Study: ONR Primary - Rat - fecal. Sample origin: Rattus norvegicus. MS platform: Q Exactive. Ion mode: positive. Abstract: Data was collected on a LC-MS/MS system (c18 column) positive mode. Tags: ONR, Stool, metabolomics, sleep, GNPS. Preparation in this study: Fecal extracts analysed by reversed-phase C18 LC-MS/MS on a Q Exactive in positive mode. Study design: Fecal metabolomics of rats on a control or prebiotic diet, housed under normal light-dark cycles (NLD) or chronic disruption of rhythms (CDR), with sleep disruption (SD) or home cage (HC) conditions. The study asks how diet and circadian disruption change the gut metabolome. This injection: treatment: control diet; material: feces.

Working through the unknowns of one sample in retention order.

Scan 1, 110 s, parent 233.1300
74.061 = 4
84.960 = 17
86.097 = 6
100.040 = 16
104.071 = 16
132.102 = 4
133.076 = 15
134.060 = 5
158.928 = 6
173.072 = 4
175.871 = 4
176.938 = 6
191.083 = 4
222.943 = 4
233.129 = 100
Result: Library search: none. No formula scored well. Mass differences fit C3H6 to 191.083. Small ions: 133.076 C8H9N2+, 132.102 C6H14NO2+, 100.040 C4H6NO2+, 86.097 C5H12N+, 74.061 C3H8NO+. Possible markers: 86.097 (leucine or isoleucine immonium).

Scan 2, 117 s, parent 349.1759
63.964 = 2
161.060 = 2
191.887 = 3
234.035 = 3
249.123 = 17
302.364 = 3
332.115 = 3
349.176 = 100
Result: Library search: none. Tentative formulas, best first: C18H25N2O5+ 0.12.

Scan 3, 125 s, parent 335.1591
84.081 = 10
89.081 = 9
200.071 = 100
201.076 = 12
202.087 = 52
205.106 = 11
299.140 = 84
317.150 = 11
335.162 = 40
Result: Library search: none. Tentative formulas, best first: C17H23N2O5+ 0.85. Top candidate: [M+H]+ of C17H22N2O5. Under C17H23N2O5+: fragment formulas: 317.150 C17H21N2O4+, 299.140 C17H19N2O3+, 205.106 C9H17O5+, 202.087 C12H12NO2+, 200.071 C12H10NO2+, 84.081 C5H10N+. Mass differences fit H2O to 317.150, 2 H2O to 299.140.

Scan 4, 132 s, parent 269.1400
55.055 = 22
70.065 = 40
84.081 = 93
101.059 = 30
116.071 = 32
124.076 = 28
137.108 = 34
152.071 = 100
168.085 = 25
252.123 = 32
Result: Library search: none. No formula scored well. Small ions: 137.108 C8H13N2+, 84.081 C5H10N+, 70.065 C4H8N+, 55.055 C4H7+. Possible markers: 84.081 (lysine or pipecolate immonium), 70.065 (proline immonium).

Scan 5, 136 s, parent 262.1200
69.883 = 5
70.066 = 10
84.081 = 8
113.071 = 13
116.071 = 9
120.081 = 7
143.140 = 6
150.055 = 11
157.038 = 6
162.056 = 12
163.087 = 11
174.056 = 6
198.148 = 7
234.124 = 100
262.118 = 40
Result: Ion formula probably C13H16N3O3+.
Annotated peaks: 70.066 = C4H8N+; 84.081 = C5H10N+; 113.071 = C5H9N2O+; 116.071 = C5H10NO2+; 120.081 = C8H10N+; 150.055 = C8H8NO2+; 163.087 = C9H11N2O+ loss of C4H5NO2; 174.056 = C10H8NO2+ loss of C3H8N2O; 234.124 = C12H16N3O2+ loss of CO; 262.118 = C13H16N3O3+ precursor

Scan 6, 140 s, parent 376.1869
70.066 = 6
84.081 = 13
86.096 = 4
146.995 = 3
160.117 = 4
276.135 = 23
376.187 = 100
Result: Ion formula probably C19H26N3O5+. This ion alone may not settle the call.
Annotated peaks: 70.066 = C4H8N+; 84.081 = C5H10N+; 86.096 = C5H12N+; 276.135 = C14H18N3O3+; 376.187 = C19H26N3O5+ precursor

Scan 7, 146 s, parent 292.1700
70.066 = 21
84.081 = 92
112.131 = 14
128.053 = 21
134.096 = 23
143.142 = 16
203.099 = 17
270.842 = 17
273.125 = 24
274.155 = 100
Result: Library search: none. No formula scored well. Small ions: 134.096 C9H12N+, 84.081 C5H10N+, 70.066 C4H8N+. Possible markers: 84.081 (lysine or pipecolate immonium), 70.066 (proline immonium).

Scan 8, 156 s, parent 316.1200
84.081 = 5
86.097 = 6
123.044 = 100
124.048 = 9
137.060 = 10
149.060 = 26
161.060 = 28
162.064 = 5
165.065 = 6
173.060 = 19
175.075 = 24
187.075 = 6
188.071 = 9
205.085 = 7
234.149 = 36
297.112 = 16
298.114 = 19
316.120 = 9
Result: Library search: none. Tentative formulas, best first: C14H22NO5S+ 0.17. Small ions: 123.044 C7H7O2+, 86.097 C5H12N+, 84.081 C5H10N+.

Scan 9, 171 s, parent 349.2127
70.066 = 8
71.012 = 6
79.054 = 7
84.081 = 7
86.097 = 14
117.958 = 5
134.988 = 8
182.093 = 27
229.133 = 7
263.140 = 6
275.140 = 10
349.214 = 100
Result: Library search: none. No formula scored well. Small ions: 86.097 C5H12N+, 84.081 C5H10N+, 79.054 C6H7+, 70.066 C4H8N+. Possible markers: 86.097 (leucine or isoleucine immonium), 84.081 (lysine or pipecolate immonium), 70.066 (proline immonium).

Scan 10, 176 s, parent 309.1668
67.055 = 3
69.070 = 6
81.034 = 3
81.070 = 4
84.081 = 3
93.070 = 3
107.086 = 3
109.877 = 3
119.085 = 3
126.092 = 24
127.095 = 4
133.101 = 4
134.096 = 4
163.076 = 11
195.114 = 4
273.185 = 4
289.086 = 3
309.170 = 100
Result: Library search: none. No formula scored well. Small ions: 134.096 C9H12N+, 133.101 C10H13+, 126.092 C7H12NO+, 119.085 C9H11+, 107.086 C8H11+, 93.070 C7H9+, 84.081 C5H10N+, 81.070 C6H9+, 81.034 C5H5O+, 69.070 C5H9+, 67.055 C5H7+.

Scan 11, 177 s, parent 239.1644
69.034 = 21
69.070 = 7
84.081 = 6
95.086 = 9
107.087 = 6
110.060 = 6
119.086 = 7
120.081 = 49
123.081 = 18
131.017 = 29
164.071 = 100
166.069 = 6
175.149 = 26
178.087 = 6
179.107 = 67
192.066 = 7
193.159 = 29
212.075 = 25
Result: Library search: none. No formula scored well. Mass differences fit CH2O2 to 193.159, CH2O2 + H2O to 175.149. Small ions: 123.081 C8H11O+, 95.086 C7H11+, 69.070 C5H9+, 69.034 C4H5O+.

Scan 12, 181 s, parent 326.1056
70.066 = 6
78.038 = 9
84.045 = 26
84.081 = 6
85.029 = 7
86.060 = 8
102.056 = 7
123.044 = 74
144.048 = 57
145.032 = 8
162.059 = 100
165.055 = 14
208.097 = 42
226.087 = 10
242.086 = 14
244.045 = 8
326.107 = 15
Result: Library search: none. Tentative formulas, best first: C15H20NO5S+ 0.88. Top candidate: [M+H]+ of C15H19NO5S. Under C15H20NO5S+: fragments: 242.086 C11H16NO3S+, 226.087 C14H12NO2+, 208.097 C11H14NO3+, 165.055 C9H9O3+, 162.059 C6H12NO2S+, 145.032 C6H9O2S+, 144.048 C6H10NOS+, 123.044 C7H7O2+, 102.056 C4H8NO2+, 86.060 C4H8NO+, 85.029 C4H5O2+, 84.081 C5H10N+, 84.045 C4H6NO+, 78.038 C2H8NS+, 70.066 C4H8N+.

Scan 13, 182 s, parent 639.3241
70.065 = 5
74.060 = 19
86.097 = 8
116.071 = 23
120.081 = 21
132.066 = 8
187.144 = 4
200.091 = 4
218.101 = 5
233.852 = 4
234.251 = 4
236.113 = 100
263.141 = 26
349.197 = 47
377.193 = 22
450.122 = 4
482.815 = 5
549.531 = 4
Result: C30H47N4O11+; most likely C30H46N4O11 as [M+H]+. No structure assigned.
Annotated peaks: 70.065 = C4H8N+; 74.060 = C3H8NO+; 86.097 = C5H12N+; 116.071 = C5H10NO2+; 120.081 = C8H10N+; 132.066 = C5H10NO3+; 200.091 = C9H14NO4+; 236.113 = C9H18NO6+; 349.197 = C15H29N2O7+; 377.193 = C16H29N2O8+
Possible structures for C30H46N4O11 [M+H]+ (probability): CCC(C)C(NC(=O)C(NCC(=O)C(O)C(O)C(O)CO)C(C)O)C(=O)NC(Cc1ccccc1)C(=O)N1CCCC1C(=O)O (in silico) 12%; CC(C)CC(NC(=O)C(NCC(=O)C(O)C(O)C(O)CO)C(C)O)C(=O)NC(Cc1ccccc1)C(=O)N1CCCC1C(=O)O (in silico) 8%; not listed 80%

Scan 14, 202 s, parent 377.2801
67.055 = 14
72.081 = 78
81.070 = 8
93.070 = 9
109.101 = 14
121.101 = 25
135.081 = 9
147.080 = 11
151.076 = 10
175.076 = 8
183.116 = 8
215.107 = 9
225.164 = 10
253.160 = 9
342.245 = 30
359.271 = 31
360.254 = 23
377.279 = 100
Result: C22H37N2O3+; most likely C22H36N2O3 as [M+H]+. No structure assigned.
Annotated peaks: 67.055 = C5H7+; 72.081 = C4H10N+; 81.070 = C6H9+; 93.070 = C7H9+; 109.101 = C8H13+; 121.101 = C9H13+; 135.081 = C9H11O+; 147.080 = C10H11O+; 151.076 = C9H11O2+; 175.076 = C11H11O2+; 183.116 = C14H15+; 342.245 = C22H32NO2+ loss of H2O + NH3; 359.271 = C22H35N2O2+ loss of H2O; 360.254 = C22H34NO3+ loss of NH3; 377.279 = C22H37N2O3+ precursor

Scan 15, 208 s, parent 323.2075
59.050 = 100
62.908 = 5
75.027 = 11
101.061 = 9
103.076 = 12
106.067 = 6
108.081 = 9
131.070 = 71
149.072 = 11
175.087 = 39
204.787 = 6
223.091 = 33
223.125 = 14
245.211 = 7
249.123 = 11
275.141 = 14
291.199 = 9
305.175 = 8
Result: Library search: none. Tentative formulas, best first: C16H27N4O3+ 0.30. Small ions: 131.070 C6H11O3+, 108.081 C7H10N+, 103.076 C5H11O2+, 59.050 C3H7O+.

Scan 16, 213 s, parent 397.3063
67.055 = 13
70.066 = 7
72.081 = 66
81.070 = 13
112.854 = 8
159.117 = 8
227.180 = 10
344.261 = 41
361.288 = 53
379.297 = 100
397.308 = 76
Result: C22H41N2O4+; most likely C22H40N2O4 as [M+H]+. No structure assigned.
Annotated peaks: 67.055 = C5H7+; 70.066 = C4H8N+; 72.081 = C4H10N+; 81.070 = C6H9+; 159.117 = C12H15+; 379.297 = C22H39N2O3+ loss of H2O; 397.308 = C22H41N2O4+ precursor
Possible structures for C22H40N2O4 [M+H]+ (probability): CCCCCC(O)C=CC1C(O)CC(=O)C1CCCCC(=O)NCCCCN (in silico) 13%; not listed 87%

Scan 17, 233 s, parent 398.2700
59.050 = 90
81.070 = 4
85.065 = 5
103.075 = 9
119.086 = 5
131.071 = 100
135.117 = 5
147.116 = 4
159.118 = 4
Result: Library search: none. Tentative formulas, best first: C25H36NO3+ 0.46. Small ions: 135.117 C10H15+, 131.071 C6H11O3+, 119.086 C9H11+, 103.075 C5H11O2+, 59.050 C3H7O+.

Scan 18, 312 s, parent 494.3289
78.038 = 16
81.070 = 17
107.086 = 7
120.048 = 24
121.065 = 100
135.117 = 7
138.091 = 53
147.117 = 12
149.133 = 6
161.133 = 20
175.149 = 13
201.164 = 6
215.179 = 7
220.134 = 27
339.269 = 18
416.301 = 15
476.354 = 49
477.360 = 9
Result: Ion formula probably C28H48NO4S+.
Annotated peaks: 78.038 = C2H8NS+; 81.070 = C6H9+; 107.086 = C8H11+; 120.048 = C4H10NOS+; 121.065 = C8H9O+; 135.117 = C10H15+; 138.091 = C8H12NO+; 147.117 = C11H15+; 149.133 = C11H17+; 161.133 = C12H17+; 175.149 = C13H19+; 201.164 = C15H21+; 215.179 = C16H23+; 220.134 = C13H18NO2+; 339.269 = C24H35O+

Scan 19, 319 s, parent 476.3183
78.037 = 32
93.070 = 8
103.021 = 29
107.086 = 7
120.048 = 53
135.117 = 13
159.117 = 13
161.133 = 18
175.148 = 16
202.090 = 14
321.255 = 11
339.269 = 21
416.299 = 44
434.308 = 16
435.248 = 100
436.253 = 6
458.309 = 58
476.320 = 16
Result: Ion formula probably C28H46NO3S+. This ion alone may not settle the call.
Annotated peaks: 78.037 = C2H8NS+; 93.070 = C7H9+; 103.021 = C4H7OS+; 107.086 = C8H11+; 120.048 = C4H10NOS+; 135.117 = C10H15+; 159.117 = C12H15+; 161.133 = C12H17+; 175.148 = C13H19+; 202.090 = C9H16NO2S+; 339.269 = C24H35O+; 416.299 = C26H42NOS+ loss of C2H4O2; 434.308 = C26H44NO2S+ loss of C2H2O; 458.309 = C28H44NO2S+ loss of H2O; 476.320 = C28H46NO3S+ precursor
